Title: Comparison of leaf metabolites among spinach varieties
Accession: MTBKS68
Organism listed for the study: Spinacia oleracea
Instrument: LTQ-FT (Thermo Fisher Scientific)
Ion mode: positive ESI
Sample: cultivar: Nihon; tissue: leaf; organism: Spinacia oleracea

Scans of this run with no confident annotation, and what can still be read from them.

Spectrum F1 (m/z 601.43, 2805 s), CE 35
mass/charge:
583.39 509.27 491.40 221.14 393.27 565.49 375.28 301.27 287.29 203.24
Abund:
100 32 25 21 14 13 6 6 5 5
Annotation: Best ion formula, uncertain: C40H57O4+. The call may need more than this one scan.

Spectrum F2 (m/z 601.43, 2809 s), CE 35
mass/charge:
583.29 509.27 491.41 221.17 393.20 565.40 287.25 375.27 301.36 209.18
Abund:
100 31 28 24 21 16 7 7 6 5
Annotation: Best ion formula, uncertain: C40H57O4+. The call may need more than this one scan.

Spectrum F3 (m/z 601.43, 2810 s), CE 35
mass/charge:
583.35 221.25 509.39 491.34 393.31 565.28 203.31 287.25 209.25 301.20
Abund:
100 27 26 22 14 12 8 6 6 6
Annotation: Best ion formula, uncertain: C40H57O4+. The call may need more than this one scan.

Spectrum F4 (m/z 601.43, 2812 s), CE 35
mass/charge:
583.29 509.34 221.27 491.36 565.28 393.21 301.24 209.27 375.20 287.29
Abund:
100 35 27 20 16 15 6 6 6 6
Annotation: Best ion formula, uncertain: C40H57O4+. The call may need more than this one scan.

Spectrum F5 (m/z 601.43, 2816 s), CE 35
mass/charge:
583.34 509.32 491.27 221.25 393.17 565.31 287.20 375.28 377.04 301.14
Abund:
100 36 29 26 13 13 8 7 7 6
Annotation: Best ion formula, uncertain: C40H57O4+. The call may need more than this one scan.

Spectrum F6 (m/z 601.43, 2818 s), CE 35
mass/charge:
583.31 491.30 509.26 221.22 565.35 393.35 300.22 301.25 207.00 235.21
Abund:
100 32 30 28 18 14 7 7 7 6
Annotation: Best ion formula, uncertain: C40H57O4+. The call may need more than this one scan.

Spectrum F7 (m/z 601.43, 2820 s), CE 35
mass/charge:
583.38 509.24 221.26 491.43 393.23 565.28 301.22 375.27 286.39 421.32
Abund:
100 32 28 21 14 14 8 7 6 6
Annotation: Best ion formula, uncertain: C40H57O4+. The call may need more than this one scan.

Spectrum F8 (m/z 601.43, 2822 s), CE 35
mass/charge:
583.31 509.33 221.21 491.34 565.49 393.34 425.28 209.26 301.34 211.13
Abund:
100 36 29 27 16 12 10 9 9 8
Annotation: Best ion formula, uncertain: C40H57O4+. The call may need more than this one scan.

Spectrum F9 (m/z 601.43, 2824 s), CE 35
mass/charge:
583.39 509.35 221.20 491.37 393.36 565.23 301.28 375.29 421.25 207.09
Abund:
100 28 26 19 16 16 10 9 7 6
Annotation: Best ion formula, uncertain: C40H57O4+. The call may need more than this one scan.

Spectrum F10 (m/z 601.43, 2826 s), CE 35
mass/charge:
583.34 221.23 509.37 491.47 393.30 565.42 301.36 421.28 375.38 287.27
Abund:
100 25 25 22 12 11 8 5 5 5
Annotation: Best ion formula, uncertain: C40H57O4+. The call may need more than this one scan.

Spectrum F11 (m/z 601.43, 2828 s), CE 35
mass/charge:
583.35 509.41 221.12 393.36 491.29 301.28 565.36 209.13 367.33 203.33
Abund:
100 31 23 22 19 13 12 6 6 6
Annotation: Best ion formula, uncertain: C40H57O4+. The call may need more than this one scan.

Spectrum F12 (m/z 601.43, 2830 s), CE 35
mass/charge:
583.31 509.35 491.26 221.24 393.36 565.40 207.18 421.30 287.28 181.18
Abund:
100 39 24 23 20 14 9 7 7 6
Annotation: Best ion formula, uncertain: C40H57O4+. The call may need more than this one scan.

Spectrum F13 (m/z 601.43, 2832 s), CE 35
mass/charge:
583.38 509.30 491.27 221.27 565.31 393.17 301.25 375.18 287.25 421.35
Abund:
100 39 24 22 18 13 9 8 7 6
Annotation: Best ion formula, uncertain: C40H57O4+. The call may need more than this one scan.

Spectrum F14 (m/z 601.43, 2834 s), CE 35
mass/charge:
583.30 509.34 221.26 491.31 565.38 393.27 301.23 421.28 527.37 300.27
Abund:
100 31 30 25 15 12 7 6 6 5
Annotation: Best ion formula, uncertain: C40H57O4+. The call may need more than this one scan.

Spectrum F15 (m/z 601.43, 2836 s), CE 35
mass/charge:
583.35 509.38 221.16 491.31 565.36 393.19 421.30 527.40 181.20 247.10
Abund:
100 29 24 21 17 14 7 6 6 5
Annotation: Best ion formula, uncertain: C40H57O4+. The call may need more than this one scan.

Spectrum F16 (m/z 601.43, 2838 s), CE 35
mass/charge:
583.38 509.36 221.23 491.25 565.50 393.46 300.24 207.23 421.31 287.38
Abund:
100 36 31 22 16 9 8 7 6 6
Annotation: Best ion formula, uncertain: C40H57O4+. The call may need more than this one scan.

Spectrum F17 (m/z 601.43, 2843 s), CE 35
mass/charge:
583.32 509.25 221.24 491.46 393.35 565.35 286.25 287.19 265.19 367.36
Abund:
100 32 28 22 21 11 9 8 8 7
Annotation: Best ion formula, uncertain: C40H57O4+. The call may need more than this one scan.

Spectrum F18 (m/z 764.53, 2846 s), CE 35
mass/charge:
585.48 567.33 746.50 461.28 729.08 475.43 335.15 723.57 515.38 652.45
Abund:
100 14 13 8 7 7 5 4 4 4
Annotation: A weak lead: PE 38:6, C43H74NO8P, [M+H]+. The call may need more than this one scan. (p = 0.50)

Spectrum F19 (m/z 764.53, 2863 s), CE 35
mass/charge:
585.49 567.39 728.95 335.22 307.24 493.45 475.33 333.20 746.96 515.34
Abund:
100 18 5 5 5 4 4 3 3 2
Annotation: Best ion formula, uncertain: C43H75NO8P+. The call may need more than this one scan. (p = 0.53)

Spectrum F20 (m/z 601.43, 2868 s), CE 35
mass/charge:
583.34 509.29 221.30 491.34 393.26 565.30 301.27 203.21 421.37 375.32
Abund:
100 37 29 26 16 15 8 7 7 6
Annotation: Best ion formula, uncertain: C40H57O4+. The call may need more than this one scan.

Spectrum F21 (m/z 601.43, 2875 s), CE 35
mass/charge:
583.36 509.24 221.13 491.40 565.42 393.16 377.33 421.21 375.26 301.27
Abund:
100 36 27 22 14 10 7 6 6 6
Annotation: Best ion formula, uncertain: C40H57O4+. The call may need more than this one scan.

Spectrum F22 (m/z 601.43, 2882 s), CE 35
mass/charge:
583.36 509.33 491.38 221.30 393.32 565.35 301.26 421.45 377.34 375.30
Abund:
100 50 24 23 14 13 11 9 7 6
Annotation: Best ion formula, uncertain: C40H57O4+. The call may need more than this one scan.

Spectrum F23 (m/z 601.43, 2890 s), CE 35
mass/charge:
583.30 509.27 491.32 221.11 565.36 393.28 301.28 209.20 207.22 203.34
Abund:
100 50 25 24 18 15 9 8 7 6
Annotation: Best ion formula, uncertain: C40H57O4+. The call may need more than this one scan.

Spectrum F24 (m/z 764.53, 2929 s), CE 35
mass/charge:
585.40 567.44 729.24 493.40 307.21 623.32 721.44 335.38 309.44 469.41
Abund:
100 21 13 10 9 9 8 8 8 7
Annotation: Best ion formula, uncertain: C43H75NO8P+. The call may need more than this one scan.

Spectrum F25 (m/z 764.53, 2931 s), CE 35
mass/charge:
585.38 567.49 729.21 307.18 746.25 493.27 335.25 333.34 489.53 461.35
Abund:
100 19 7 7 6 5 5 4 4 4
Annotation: Best ion formula, uncertain: C43H75NO8P+. The call may need more than this one scan.

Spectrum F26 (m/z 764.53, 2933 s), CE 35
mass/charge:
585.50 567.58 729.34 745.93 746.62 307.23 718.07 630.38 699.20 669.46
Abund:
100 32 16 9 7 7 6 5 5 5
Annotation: Best ion formula, uncertain: C43H75NO8P+. The call may need more than this one scan. (p = 0.69)

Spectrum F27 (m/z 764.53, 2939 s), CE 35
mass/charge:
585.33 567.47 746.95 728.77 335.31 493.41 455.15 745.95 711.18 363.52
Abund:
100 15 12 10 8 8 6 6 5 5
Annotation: Best ion formula, uncertain: C43H75NO8P+. The call may need more than this one scan.

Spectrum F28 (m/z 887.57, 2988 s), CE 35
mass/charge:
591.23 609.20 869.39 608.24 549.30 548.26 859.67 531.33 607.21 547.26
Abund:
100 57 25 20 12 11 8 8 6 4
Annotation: Best ion formula, uncertain: C55H75N4O6+. The call may need more than this one scan. (p = 0.78)

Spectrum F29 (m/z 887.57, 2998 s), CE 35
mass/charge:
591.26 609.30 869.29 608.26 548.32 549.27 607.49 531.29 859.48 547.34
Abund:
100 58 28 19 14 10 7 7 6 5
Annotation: Best ion formula, uncertain: C55H75N4O6+. The call may need more than this one scan. (p = 0.71)

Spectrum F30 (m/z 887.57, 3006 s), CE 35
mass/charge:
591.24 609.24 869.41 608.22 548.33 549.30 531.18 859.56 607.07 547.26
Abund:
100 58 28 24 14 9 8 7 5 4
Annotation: Best ion formula, uncertain: C55H75N4O6+. The call may need more than this one scan. (p = 0.72)
